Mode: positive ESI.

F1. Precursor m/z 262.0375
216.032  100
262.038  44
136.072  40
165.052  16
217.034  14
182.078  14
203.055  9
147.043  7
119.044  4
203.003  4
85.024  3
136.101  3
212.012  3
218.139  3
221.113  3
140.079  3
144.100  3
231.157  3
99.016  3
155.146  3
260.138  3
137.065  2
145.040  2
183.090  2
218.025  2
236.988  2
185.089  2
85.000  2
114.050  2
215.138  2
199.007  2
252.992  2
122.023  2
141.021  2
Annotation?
Losses from the precursor: CH2O2 to 216.032. Likely formula C9H11NO6S ([M+H]+, ion C9H12NO6S+). Likely class: Carboxylic acids and derivatives. This scan alone may not settle the call. It comes off at 23 s.
Structure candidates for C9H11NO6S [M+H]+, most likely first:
  tyrosine O-sulfate, NC(Cc1ccc(OS(=O)(=O)O)cc1)C(=O)O 0.31
  2-amino-3-(2-sulfooxyphenyl)propanoic acid, NC(Cc1ccccc1OS(=O)(=O)O)C(=O)O 0.05
  other 0.64

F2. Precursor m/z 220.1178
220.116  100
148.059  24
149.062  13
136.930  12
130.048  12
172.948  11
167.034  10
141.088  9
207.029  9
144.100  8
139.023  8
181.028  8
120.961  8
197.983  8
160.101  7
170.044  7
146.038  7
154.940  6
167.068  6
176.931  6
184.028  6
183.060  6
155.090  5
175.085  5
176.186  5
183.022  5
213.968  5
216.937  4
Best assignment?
Ion formula probably C9H18NO5+. It comes off at 23 s.

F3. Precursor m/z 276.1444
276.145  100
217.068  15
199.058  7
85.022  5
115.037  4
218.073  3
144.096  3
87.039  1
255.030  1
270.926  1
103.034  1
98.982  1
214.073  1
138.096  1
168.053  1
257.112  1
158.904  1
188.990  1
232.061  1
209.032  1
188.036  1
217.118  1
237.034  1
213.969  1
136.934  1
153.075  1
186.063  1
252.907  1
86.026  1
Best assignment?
Fragment formulas: 217.068 C9H13O6+, 199.058 C9H11O5+. Ion formula probably C12H22NO6+. Likely class: Fatty Acyls. It comes off at 27 s.

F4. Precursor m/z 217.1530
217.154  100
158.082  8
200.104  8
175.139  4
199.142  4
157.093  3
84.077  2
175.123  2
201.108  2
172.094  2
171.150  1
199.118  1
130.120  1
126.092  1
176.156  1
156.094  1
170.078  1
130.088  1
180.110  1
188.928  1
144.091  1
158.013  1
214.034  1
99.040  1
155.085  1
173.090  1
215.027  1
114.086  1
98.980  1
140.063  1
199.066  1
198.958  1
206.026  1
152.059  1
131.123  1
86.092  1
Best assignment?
Losses from the precursor: H2O to 199.142, C2H7N to 172.094. No formula scored well. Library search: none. It comes off at 18 s.

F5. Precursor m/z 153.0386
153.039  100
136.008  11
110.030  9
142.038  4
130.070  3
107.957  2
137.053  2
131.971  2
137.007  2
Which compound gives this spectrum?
Ion formula probably C4H9O6+. Another ion of the same compound would help confirm this. It comes off at 21 s.

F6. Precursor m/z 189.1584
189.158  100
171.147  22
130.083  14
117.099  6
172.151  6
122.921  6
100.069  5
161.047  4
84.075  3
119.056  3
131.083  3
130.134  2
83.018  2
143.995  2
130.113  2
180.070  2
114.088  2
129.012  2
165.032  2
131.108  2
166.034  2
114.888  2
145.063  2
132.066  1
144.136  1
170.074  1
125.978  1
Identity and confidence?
Losses from the precursor: H2O to 171.147, C3H9N to 130.083. Ion formula probably C9H21N2O2+. It comes off at 13 s.

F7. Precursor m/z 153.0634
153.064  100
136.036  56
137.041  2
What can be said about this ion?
Losses from the precursor: NH3 to 136.036. Ion formula probably C5H10N2NaO2+. This scan alone may not settle the call. It comes off at 25 s.

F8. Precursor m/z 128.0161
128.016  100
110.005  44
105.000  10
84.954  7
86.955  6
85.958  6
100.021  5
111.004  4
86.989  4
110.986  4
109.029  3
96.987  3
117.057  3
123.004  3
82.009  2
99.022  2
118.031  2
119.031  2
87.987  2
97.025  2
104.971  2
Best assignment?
Losses from the precursor: H2O to 110.005, CO to 100.021. [M+H]+ of C5H5NOS; best candidate, uncertain: Pyrithione, On1ccccc1=S. Likely class: Pyridines and derivatives. It comes off at 11 s.
Structure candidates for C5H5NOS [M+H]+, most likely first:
  Pyrithione, On1ccccc1=S 0.64
  other 0.36

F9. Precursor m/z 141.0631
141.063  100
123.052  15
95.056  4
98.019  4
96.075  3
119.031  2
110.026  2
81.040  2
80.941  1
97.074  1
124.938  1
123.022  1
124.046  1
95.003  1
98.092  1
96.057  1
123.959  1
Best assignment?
Losses from the precursor: H2O to 123.052, CH2O2 to 95.056. Likely formula C4H10N2O2 ([M+Na]+, ion C4H10N2NaO2+). This scan alone may not settle the call. It comes off at 16 s.
Structure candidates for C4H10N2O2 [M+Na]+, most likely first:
  2,4-Diaminobutyric acid, NCCC(N)C(=O)O 0.19
  other 0.81

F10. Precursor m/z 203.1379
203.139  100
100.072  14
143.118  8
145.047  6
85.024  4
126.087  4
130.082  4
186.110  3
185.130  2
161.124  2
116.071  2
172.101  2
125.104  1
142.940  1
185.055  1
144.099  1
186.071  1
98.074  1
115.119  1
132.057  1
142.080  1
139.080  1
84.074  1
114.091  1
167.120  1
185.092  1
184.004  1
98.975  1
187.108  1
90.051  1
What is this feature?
Losses from the precursor: NH3 to 186.110, C2H4O2 to 143.118. Likely formula C9H18N2O3 ([M+H]+, ion C9H19N2O3+). It comes off at 17 s.

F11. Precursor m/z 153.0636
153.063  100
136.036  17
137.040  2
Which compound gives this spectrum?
Losses from the precursor: NH3 to 136.036. Ion formula probably C5H10N2NaO2+. This scan alone may not settle the call. It comes off at 26 s.

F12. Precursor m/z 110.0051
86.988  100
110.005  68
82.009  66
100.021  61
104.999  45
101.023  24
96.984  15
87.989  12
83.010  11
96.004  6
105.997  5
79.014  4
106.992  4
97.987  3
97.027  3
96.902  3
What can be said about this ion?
Ion formula probably C5H4NS+. Another ion of the same compound would help confirm this. Much of the strong signal is not assigned to this ion. It comes off at 12 s.

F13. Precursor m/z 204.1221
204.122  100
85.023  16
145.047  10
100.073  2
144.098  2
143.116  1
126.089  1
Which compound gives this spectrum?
Losses from the precursor: C3H9N to 145.047. Ion formula C9H18NO4+; adduct and structure open. It comes off at 18 s.

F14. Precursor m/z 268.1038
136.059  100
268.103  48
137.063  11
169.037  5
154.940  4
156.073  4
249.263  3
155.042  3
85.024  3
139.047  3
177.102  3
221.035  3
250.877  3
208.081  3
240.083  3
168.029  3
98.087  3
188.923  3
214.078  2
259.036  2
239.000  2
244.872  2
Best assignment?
Likely formula C10H13N5O4 ([M+H]+, ion C10H14N5O4+). Likely class: Purine nucleosides. It comes off at 24 s.
Structure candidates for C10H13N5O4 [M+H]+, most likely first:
  Adenosine, Nc1ncnc2c1ncn2C1OC(CO)C(O)C1O 0.22
  2-(6-aminopurin-9-yl)-5-methoxyoxolane-3,4-diol, COC1OC(n2cnc3c(N)ncnc32)C(O)C1O 0.06
  2-(6-aminopurin-9-yl)-2-(hydroxymethyl)oxolane-3,4-diol, Nc1ncnc2c1ncn2C1(CO)OCC(O)C1O 0.03
  other 0.69

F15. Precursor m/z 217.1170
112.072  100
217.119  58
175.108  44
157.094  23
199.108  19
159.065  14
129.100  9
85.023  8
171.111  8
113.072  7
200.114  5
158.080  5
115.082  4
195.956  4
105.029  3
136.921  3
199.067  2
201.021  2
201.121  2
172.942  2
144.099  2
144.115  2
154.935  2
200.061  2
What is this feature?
Losses from the precursor: C2H4O2 to 157.094. [M+H]+ of C9H16N2O4, probably 2,5-Bis(acetylamino)pentanoic acid, CC(=O)NCCCC(NC(C)=O)C(=O)O. It comes off at 27 s.

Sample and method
Organism or sample type: Homo sapiens
Mass spectrometer: maXis
Material: urine
Clinical group: healthy
Title: DrugMetabolism
Accession: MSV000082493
